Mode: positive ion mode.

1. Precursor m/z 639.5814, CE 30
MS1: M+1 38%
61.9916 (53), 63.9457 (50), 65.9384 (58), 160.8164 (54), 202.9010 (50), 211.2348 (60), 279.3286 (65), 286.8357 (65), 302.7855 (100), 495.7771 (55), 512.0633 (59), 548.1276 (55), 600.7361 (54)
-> Likely inorganic or metal-containing ion. Eluted at 17.8 min.

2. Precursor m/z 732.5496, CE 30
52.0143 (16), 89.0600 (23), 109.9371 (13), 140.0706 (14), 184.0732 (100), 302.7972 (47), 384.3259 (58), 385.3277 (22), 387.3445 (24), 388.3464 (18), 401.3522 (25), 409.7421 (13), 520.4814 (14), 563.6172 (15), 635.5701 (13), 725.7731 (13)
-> No formula scored well. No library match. The spectrum may be mixed. Eluted at 17.9 min.

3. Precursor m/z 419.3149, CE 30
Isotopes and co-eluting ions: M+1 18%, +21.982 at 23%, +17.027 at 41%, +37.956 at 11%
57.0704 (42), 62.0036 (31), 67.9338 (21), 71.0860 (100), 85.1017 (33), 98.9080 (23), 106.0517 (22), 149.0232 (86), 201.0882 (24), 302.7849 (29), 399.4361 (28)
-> Likely formula C26H42O4 ([M+H]+, ion C26H43O4+). A better scan would help confirm this. Eluted at 17.9 min.
Possible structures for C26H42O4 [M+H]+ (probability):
  Maxacalcitol, C=C1C(=CC=C2CCCC3(C)C2CCC3C(C)OCCC(C)(C)O)CC(O)CC1O (0.27)
  Octyl decyl phthalate, CCCCCCCCCCOC(=O)c1ccccc1C(=O)OCCCCCCCC (0.09)
  Diisononyl phthalate, CC(C)CCCCCCOC(=O)c1ccccc1C(=O)OCCCCCCC(C)C (0.07)
  Dinonyl phthalate, CCCCCCCCCOC(=O)c1ccccc1C(=O)OCCCCCCCCC (0.03)
  none of these (0.54)
Annotated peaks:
  57.0704 C4H9+
  71.0860 C5H11+
  85.1017 C6H13+
  149.0232 C8H5O3+

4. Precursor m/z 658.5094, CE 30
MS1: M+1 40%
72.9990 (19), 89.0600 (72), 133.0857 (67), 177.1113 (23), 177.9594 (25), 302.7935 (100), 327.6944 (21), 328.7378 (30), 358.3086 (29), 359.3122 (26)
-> Tentative composition C33H72NO11+. Eluted at 17.8 min.

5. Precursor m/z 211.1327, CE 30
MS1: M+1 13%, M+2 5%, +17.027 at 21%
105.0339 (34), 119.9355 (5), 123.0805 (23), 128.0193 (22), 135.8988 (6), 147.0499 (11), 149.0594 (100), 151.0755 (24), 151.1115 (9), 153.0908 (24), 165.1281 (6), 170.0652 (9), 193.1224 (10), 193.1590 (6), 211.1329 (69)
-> Likely formula C12H18O3 ([M+H]+, ion C12H19O3+). Eluted at 17.8 min.
Annotated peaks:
  105.0339 C7H5O+
  123.0805 C8H11O+ (loss of C4H8O2)
  149.0594 C9H9O2+ (loss of C3H10O)
  151.0755 C9H11O2+ (loss of C3H8O)
  151.1115 C10H15O+ (loss of C2H4O2)
  153.0908 C9H13O2+ (loss of C3H6O)
  165.1281 C11H17O+ (loss of CH2O2)
  193.1224 C12H17O2+ (loss of H2O)
  211.1329 precursor

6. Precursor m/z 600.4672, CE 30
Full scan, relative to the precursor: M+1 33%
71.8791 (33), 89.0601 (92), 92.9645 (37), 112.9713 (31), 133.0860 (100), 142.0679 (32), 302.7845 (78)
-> [M+NH4]+ of C30H62O10; a weak lead is Polidocanol, CCCCCCCCCCCCOCCOCCOCCOCCOCCOCCOCCOCCOCCO or something close to it. Some main peaks are unassigned, so the spectrum may be mixed. Eluted at 17.8 min.

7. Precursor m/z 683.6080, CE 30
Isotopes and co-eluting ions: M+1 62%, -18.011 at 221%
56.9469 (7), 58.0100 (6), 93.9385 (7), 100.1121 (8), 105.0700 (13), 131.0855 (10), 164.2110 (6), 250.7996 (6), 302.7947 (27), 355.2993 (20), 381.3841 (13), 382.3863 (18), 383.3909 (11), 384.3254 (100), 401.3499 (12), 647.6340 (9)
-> No formula scored well. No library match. Eluted at 17.8 min.

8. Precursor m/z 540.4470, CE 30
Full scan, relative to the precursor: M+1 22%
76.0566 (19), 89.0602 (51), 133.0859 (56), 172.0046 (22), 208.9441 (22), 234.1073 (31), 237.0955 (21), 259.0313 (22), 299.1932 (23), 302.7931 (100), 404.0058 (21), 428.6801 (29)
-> No formula scored well. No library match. Eluted at 17.9 min.

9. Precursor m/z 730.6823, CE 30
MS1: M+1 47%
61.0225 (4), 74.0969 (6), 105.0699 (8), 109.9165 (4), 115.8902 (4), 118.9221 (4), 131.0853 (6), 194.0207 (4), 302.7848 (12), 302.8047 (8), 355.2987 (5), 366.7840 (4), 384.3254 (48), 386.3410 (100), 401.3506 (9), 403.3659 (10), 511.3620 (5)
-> Candidate ion formulas, none certain: C44H93NO4P+, score 0.43. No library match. Eluted at 17.8 min.

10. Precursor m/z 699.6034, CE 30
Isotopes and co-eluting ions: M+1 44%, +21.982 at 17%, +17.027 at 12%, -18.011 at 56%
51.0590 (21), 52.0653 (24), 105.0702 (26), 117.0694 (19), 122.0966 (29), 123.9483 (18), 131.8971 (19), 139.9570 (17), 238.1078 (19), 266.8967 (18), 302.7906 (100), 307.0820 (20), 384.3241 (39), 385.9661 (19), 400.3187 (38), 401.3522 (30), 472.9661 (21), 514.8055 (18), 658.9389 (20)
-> No formula scored well. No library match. Eluted at 17.8 min.

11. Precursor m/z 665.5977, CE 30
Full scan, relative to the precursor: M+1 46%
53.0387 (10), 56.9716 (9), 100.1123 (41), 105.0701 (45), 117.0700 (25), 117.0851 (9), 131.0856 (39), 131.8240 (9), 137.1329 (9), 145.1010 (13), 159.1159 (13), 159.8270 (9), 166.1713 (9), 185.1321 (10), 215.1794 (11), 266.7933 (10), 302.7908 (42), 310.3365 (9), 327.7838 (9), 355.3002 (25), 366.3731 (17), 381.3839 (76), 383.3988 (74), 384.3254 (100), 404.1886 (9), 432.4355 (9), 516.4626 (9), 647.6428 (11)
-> No formula scored well. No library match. Eluted at 17.8 min.

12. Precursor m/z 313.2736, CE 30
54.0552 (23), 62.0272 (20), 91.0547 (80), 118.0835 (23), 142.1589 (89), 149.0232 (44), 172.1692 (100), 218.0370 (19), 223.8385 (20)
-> Tentative composition C19H37O3+. The call may need more than this one scan. Some main peaks are unassigned, so the spectrum may be mixed. The spectrum may be mixed. Eluted at 17.8 min.

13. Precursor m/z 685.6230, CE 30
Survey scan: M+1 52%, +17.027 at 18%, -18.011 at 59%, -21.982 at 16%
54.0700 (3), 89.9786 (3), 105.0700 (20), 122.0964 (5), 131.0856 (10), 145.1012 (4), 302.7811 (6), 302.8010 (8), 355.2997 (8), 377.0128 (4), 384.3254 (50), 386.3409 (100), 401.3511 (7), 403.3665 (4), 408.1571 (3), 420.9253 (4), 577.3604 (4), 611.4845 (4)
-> Tentative composition C44H81N2O3+. Eluted at 17.9 min.

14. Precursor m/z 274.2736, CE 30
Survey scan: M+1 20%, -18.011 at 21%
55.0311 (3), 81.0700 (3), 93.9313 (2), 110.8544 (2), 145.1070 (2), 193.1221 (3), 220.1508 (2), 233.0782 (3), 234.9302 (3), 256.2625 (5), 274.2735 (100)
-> Tentative composition C16H36NO2+. A better scan would help confirm this. Eluted at 17.9 min.

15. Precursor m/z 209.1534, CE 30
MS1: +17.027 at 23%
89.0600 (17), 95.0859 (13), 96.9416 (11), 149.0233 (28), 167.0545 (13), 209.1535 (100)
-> Tentative composition C13H21O2+. Eluted at 17.9 min.

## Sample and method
Instrument: Thermo Q Exactive HF-X Orbitrap
Study design: Hep3B liver cells expressing wild type or I148M mutant PNPLA3 were grown with or without oleic acid to study effects on the cellular lipidome. The design crosses genotype with oleic acid supplementation, with three biological replicates and technical injections each.
Sample: run type: pooled QC; method: data-dependent MS2, positive mode; chromatography: Reversed phase; Thermo Accucore C30 (150 x 2.1mm,2.6um); material: Hep3B Cells
Dataset: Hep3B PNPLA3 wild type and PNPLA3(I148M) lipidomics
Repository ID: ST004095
